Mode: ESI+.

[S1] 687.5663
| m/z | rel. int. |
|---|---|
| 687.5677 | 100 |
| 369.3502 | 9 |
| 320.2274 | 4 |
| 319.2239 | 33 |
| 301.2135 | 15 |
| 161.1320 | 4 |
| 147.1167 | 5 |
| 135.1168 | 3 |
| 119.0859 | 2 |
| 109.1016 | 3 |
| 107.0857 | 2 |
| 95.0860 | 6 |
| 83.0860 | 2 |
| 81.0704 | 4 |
Ion formula probably C45H76NaO3+. Estimated probability 0.57. RT 11.8 min.
Assigned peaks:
687.5677 C45H76NaO3+ precursor
319.2239 C18H32NaO3+
301.2135 C18H30NaO2+
161.1320 C12H17+
147.1167 C11H15+
135.1168 C10H15+
119.0859 C9H11+
109.1016 C8H13+
107.0857 C8H11+
95.0860 C7H11+
83.0860 C6H11+
81.0704 C6H9+

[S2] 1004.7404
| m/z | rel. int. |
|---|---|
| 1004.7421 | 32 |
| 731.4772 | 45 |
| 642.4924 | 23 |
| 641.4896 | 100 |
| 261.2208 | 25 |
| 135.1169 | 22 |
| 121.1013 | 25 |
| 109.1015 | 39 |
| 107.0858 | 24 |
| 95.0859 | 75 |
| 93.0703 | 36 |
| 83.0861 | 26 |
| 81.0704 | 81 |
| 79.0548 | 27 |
Low-mass fragments fit 135.1169 C10H15+, 121.1013 C9H13+, 109.1015 C8H13+, 107.0858 C8H11+, 95.0859 C7H11+, 93.0703 C7H9+, 83.0861 C6H11+, 81.0704 C6H9+, 79.0548 C6H7+. No formula scored well. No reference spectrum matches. RT 11.8 min.

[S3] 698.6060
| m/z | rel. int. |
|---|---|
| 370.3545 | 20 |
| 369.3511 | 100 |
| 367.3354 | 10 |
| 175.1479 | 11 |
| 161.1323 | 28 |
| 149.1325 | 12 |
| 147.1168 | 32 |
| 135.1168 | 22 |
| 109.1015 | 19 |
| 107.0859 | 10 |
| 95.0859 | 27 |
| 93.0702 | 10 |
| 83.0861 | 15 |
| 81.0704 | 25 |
Likely formula C45H76O4 ([M+NH4]+, ion C45H80NO4+). Estimated probability 0.80. RT 11.8 min.
Assigned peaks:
369.3511 C27H45+
367.3354 C27H43+
175.1479 C13H19+
161.1323 C12H17+
149.1325 C11H17+
147.1168 C11H15+
135.1168 C10H15+
109.1015 C8H13+
107.0859 C8H11+
95.0859 C7H11+
93.0702 C7H9+
83.0861 C6H11+
81.0704 C6H9+

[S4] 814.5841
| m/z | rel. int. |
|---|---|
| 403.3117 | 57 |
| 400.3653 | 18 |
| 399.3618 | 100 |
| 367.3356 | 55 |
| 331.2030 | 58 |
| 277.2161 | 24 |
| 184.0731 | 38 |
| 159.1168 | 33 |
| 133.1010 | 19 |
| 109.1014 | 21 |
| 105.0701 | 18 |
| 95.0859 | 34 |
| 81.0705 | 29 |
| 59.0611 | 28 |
Low-mass fragments fit 159.1168 C12H15+, 133.1010 C10H13+, 109.1014 C8H13+, 105.0701 C8H9+, 95.0859 C7H11+, 81.0705 C6H9+, 59.0611 C2H7N2+. No formula scored well. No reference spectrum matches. RT 11.8 min.

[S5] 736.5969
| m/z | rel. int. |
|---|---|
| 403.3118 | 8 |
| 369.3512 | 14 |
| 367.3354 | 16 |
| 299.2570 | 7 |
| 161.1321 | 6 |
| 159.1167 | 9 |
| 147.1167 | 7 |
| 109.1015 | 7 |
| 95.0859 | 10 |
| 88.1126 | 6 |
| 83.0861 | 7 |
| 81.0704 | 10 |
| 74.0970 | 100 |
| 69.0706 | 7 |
Low-mass fragments fit 159.1167 C12H15+, 147.1167 C11H15+, 109.1015 C8H13+, 95.0859 C7H11+, 88.1126 C5H14N+, 83.0861 C6H11+, 81.0704 C6H9+, 74.0970 C4H12N+, 69.0706 C5H9+. Candidate ion formulas, none certain: C40H82NO10+, score 0.21. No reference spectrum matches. RT 11.8 min.

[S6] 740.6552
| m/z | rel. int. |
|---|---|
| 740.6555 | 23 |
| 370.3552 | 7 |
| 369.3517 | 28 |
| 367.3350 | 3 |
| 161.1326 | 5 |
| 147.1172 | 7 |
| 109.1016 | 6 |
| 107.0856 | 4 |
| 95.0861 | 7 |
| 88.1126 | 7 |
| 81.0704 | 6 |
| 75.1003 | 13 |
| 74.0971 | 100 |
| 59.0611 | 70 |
Ion formula probably C48H86NO4+. This scan alone may not settle the call. Estimated probability 0.63. RT 11.8 min.
Assigned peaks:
740.6555 C48H86NO4+ precursor
369.3517 C27H45+
161.1326 C12H17+
147.1172 C11H15+
109.1016 C8H13+
107.0856 C8H11+
95.0861 C7H11+
81.0704 C6H9+

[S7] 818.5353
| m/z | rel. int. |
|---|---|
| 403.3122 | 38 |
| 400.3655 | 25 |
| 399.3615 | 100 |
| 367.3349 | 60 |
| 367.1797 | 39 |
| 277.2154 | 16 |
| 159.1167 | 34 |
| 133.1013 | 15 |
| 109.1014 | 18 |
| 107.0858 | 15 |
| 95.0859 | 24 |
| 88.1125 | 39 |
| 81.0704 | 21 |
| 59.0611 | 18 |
Low-mass fragments fit 159.1167 C12H15+, 133.1013 C10H13+, 109.1014 C8H13+, 107.0858 C8H11+, 95.0859 C7H11+, 88.1125 C5H14N+, 81.0704 C6H9+, 59.0611 C2H7N2+. No formula scored well. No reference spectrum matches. RT 11.8 min.

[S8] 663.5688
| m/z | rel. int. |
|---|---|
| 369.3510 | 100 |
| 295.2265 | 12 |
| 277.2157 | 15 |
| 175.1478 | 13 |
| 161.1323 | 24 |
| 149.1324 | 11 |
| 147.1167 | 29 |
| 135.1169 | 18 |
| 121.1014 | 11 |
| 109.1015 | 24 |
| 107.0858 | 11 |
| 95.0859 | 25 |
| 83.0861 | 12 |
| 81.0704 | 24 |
Likely formula C45H74O3 ([M+H]+, ion C45H75O3+). Likely class: Steroids and steroid derivatives. Estimated probability 0.95. RT 11.8 min.
Assigned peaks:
369.3510 C27H45+
295.2265 C18H31O3+
277.2157 C18H29O2+
175.1478 C13H19+
161.1323 C12H17+
149.1324 C11H17+
147.1167 C11H15+
135.1169 C10H15+
121.1014 C9H13+
109.1015 C8H13+
107.0858 C8H11+
95.0859 C7H11+
83.0861 C6H11+
81.0704 C6H9+

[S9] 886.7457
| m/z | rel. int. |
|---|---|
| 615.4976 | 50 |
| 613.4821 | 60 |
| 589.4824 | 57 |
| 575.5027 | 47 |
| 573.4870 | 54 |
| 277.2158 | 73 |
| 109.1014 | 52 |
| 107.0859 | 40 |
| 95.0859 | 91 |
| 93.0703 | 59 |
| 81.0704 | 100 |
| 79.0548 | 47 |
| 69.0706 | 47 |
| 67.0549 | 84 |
Ion formula probably C55H100NO7+. Likely class: Glycerolipids. Estimated probability 0.84. RT 11.8 min.
Assigned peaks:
615.4976 C39H67O5+
613.4821 C39H65O5+
589.4824 C37H65O5+
575.5027 C37H67O4+
573.4870 C37H65O4+
277.2158 C18H29O2+
109.1014 C8H13+
107.0859 C8H11+
95.0859 C7H11+
93.0703 C7H9+
81.0704 C6H9+
79.0548 C6H7+
69.0706 C5H9+
67.0549 C5H7+

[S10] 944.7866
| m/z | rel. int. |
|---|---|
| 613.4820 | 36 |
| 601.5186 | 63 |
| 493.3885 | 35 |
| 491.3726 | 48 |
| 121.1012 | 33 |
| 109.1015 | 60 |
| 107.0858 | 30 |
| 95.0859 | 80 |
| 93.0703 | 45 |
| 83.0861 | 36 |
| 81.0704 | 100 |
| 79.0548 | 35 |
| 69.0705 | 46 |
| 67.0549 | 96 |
Low-mass fragments fit 121.1012 C9H13+, 109.1015 C8H13+, 107.0858 C8H11+, 95.0859 C7H11+, 93.0703 C7H9+, 83.0861 C6H11+, 81.0704 C6H9+, 79.0548 C6H7+, 69.0705 C5H9+, 67.0549 C5H7+. No formula scored well. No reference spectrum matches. RT 11.8 min.

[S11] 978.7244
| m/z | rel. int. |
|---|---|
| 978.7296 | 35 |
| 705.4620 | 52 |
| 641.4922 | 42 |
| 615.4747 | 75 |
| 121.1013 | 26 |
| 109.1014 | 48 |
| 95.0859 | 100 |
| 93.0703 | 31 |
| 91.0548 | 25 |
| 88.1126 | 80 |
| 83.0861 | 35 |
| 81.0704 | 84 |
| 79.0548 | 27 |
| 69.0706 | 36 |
Low-mass fragments fit 121.1013 C9H13+, 109.1014 C8H13+, 95.0859 C7H11+, 93.0703 C7H9+, 91.0548 C7H7+, 88.1126 C5H14N+, 83.0861 C6H11+, 81.0704 C6H9+, 79.0548 C6H7+, 69.0706 C5H9+. Possible markers: 91.0548 (benzyl or tropylium). No formula scored well. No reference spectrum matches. RT 11.8 min.

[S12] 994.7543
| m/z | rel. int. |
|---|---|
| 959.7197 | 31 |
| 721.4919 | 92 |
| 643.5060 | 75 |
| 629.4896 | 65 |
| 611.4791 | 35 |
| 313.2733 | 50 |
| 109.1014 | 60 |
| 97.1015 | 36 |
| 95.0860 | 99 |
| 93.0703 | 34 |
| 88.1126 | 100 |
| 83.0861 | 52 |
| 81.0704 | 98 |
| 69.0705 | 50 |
Mass differences fit H2O + NH3 to 959.7197. Low-mass fragments fit 109.1014 C8H13+, 97.1015 C7H13+, 95.0860 C7H11+, 93.0703 C7H9+, 88.1126 C5H14N+, 83.0861 C6H11+, 81.0704 C6H9+, 69.0705 C5H9+. No formula scored well. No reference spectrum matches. RT 11.8 min.

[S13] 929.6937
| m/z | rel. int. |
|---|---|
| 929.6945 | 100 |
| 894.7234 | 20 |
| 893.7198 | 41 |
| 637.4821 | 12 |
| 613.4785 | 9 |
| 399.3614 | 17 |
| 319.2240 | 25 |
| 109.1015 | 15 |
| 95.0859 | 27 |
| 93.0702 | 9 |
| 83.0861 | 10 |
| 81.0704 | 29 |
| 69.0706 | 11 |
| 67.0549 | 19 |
Mass differences fit HCl to 893.7198. Low-mass fragments fit 109.1015 C8H13+, 95.0859 C7H11+, 93.0702 C7H9+, 83.0861 C6H11+, 81.0704 C6H9+, 69.0706 C5H9+, 67.0549 C5H7+. No formula scored well. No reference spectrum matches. RT 11.8 min.

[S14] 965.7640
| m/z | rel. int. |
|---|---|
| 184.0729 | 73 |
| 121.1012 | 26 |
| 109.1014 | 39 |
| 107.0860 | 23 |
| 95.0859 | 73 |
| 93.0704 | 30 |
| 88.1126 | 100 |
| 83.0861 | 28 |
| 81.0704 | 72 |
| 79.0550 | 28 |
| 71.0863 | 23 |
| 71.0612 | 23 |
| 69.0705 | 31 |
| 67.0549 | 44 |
Low-mass fragments fit 121.1012 C9H13+, 109.1014 C8H13+, 107.0860 C8H11+, 95.0859 C7H11+, 93.0704 C7H9+, 88.1126 C5H14N+, 83.0861 C6H11+, 81.0704 C6H9+, 79.0550 C6H7+, 71.0863 C5H11+, 71.0612 C3H7N2+, 69.0705 C5H9+, 67.0549 C5H7+. No formula scored well. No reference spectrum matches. RT 11.8 min.

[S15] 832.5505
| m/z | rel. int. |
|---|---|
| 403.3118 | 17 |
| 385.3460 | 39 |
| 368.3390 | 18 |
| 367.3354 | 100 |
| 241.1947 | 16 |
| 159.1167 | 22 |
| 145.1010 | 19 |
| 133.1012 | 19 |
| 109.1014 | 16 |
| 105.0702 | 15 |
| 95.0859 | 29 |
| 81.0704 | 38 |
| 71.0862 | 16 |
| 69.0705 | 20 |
Low-mass fragments fit 159.1167 C12H15+, 145.1010 C11H13+, 133.1012 C10H13+, 109.1014 C8H13+, 105.0702 C8H9+, 95.0859 C7H11+, 81.0704 C6H9+, 71.0862 C5H11+, 69.0705 C5H9+. No formula scored well. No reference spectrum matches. RT 11.8 min.

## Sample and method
Organism or sample type: Homo sapiens
Study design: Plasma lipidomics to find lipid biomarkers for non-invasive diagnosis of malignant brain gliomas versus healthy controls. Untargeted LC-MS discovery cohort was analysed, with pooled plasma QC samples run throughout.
Extract: chloroform/methanol (2:1)
Material: plasma
Dataset: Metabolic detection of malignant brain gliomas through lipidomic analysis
